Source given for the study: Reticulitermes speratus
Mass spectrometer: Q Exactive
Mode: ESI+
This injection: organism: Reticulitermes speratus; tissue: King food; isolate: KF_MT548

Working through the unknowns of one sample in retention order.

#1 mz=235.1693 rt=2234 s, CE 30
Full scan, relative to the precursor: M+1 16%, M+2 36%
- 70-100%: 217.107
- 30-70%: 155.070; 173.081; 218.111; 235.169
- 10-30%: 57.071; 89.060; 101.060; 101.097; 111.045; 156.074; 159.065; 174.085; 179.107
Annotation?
Precursor loses C4H8 to 179.107. Tentative composition C15H23O2+. The call may need more than this one scan. Much of the strong signal is not assigned to this ion.

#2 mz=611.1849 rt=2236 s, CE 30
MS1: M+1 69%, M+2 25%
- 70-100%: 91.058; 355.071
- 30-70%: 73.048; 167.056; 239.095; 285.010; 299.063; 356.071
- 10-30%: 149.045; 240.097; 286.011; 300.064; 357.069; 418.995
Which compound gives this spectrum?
Formula: undetermined. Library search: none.

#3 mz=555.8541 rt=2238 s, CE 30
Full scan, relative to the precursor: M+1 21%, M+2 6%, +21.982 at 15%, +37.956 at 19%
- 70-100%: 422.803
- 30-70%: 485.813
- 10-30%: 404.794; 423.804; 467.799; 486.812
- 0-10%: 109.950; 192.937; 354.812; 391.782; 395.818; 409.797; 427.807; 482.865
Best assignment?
Likely inorganic or metal-containing ion.

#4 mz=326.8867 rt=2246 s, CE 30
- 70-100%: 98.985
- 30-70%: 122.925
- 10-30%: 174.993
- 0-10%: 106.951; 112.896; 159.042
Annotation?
Likely inorganic or metal-containing ion. The spectrum may be mixed.

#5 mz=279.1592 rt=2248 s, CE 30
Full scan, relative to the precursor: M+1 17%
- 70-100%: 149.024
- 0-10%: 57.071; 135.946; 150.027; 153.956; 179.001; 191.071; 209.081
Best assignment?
[M+H]+ of C16H22O4; a weak lead is Dibutyl phthalate, CCCCOC(=O)c1ccccc1C(=O)OCCCC or something close to it. Class: Benzene and substituted derivatives.
Candidates for C16H22O4 [M+H]+, with the chance of each: Dibutyl phthalate, CCCCOC(=O)c1ccccc1C(=O)OCCCC: 0.55; Diisobutyl phthalate, CC(C)COC(=O)c1ccccc1C(=O)OCC(C)C: 0.11; other: 0.34

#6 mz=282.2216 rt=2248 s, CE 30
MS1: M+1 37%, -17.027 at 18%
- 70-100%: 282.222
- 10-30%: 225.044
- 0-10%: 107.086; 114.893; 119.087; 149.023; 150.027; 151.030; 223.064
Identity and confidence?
Likely siloxane background ion.

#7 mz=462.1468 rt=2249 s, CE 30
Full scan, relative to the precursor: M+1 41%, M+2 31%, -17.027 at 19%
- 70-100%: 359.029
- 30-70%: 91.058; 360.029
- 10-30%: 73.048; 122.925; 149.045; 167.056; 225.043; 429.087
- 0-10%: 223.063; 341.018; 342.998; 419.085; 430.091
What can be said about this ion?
Likely siloxane background ion.

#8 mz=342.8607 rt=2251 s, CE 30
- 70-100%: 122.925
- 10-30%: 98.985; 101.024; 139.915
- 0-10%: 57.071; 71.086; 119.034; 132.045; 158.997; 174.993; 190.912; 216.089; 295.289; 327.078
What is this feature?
Formula: undetermined. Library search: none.

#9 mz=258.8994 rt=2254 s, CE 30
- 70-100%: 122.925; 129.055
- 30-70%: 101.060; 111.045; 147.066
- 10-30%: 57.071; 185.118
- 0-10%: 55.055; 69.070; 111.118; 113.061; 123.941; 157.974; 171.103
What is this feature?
Formula: undetermined. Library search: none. The spectrum may be mixed.

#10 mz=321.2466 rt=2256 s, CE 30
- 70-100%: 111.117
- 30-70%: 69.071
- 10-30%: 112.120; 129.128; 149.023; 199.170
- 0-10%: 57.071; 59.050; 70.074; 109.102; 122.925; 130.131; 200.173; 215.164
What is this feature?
C16H34NO5+; most likely C16H30O5 as [M+NH4]+. No structure assigned. What was isolated is the M+1 isotope of that ion. The spectrum may be mixed.

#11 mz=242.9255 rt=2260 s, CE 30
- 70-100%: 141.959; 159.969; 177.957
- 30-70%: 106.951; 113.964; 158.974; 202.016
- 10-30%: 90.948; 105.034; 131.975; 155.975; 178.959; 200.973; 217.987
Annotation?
Likely inorganic or metal-containing ion.

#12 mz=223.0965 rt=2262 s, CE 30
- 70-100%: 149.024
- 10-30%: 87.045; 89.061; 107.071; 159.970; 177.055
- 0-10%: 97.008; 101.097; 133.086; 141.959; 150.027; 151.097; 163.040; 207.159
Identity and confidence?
[M+H]+ of C12H14O4, probably Diethyl phthalate, CCOC(=O)c1ccccc1C(=O)OCC. The spectrum may be mixed.
Candidates for C12H14O4 [M+H]+, with the chance of each: Diethyl phthalate, CCOC(=O)c1ccccc1C(=O)OCC: 0.85; other: 0.15

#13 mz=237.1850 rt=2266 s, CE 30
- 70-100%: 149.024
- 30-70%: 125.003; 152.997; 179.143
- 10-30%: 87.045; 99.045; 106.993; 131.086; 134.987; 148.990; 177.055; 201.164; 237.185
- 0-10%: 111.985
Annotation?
Peaks explained: 201.164 C15H21+, 179.143 C12H19O+, 87.045 C4H7O2+. C15H25O2+; most likely C15H24O2 as [M+H]+. No structure assigned. Much of the strong signal is not assigned to this ion. The spectrum may be mixed.

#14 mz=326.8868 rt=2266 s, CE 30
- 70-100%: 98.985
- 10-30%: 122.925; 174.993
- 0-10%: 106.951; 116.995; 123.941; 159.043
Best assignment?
Likely inorganic or metal-containing ion. The spectrum may be mixed.

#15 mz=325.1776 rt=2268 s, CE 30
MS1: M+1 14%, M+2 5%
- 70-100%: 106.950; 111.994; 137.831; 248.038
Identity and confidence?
Composition C16H30KO4+; not identified further. Another ion of the same compound would help confirm this. Much of the strong signal is not assigned to this ion.

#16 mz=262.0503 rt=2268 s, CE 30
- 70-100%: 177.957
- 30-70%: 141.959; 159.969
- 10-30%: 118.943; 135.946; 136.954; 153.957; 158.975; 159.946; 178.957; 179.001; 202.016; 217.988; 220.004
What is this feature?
Likely inorganic or metal-containing ion.

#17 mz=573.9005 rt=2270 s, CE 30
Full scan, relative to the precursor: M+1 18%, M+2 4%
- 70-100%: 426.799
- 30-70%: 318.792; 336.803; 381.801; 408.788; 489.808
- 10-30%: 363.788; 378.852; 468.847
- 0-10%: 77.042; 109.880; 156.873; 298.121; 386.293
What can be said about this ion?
Likely inorganic or metal-containing ion.

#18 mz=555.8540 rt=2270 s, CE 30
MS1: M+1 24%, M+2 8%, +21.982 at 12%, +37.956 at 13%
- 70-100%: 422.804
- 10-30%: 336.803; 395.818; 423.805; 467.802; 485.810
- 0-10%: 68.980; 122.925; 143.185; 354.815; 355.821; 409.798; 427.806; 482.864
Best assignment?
Likely inorganic or metal-containing ion.

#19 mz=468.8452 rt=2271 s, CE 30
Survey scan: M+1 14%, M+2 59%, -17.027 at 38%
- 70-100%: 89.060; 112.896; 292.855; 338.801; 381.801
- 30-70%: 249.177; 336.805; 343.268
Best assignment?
Likely inorganic or metal-containing ion.

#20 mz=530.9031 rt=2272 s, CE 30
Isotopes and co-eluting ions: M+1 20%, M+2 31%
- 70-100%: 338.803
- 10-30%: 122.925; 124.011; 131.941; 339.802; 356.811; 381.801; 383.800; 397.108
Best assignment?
Likely inorganic or metal-containing ion.

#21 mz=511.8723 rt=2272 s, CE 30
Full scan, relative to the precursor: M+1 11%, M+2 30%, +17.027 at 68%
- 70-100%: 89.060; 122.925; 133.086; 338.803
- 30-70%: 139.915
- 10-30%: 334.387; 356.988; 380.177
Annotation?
Likely inorganic or metal-containing ion. This scan alone may not settle the call.

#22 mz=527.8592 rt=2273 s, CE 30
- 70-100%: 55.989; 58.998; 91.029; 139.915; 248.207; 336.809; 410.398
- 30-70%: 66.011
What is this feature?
Likely inorganic or metal-containing ion. This scan alone may not settle the call.

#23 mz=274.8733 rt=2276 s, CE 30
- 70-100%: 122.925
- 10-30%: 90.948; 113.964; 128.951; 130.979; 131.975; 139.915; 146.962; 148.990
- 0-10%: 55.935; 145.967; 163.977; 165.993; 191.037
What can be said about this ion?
Likely inorganic or metal-containing ion.

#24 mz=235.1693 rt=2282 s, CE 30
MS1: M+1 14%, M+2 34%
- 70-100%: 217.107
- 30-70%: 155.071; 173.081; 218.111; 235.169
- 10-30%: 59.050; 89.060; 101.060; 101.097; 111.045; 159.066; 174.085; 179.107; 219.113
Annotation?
Precursor loses C4H8 to 179.107. Tentative composition C15H23O2+. The call may need more than this one scan. Much of the strong signal is not assigned to this ion.

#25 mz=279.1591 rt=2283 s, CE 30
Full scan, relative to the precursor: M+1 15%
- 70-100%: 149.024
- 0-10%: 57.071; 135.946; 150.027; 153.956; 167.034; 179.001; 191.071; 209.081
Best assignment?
Fragments: 209.081 C11H13O4+, 149.024 C8H5O3+, 57.071 C4H9+. [M+H]+ of C16H22O4; a weak lead is Dibutyl phthalate, CCCCOC(=O)c1ccccc1C(=O)OCCCC or something close to it. Class: Benzene and substituted derivatives.
Candidates for C16H22O4 [M+H]+, with the chance of each: Dibutyl phthalate, CCCCOC(=O)c1ccccc1C(=O)OCCCC: 0.55; Diisobutyl phthalate, CC(C)COC(=O)c1ccccc1C(=O)OCC(C)C: 0.11; other: 0.34

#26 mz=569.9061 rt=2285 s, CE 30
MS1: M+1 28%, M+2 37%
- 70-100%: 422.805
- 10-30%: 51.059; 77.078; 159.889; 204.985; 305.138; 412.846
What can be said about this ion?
Likely inorganic or metal-containing ion.

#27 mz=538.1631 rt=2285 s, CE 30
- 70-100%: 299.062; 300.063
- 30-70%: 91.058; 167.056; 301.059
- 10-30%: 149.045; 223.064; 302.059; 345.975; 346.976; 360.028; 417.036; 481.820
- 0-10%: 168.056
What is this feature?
Formula: undetermined. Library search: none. The spectrum may be mixed.

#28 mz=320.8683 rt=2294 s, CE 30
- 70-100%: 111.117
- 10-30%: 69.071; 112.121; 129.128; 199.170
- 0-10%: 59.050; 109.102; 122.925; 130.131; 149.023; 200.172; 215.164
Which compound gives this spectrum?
Formula: undetermined. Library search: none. The spectrum may be mixed.

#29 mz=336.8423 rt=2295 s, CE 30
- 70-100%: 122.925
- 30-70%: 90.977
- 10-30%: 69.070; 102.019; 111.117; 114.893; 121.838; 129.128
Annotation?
Likely inorganic or metal-containing ion.
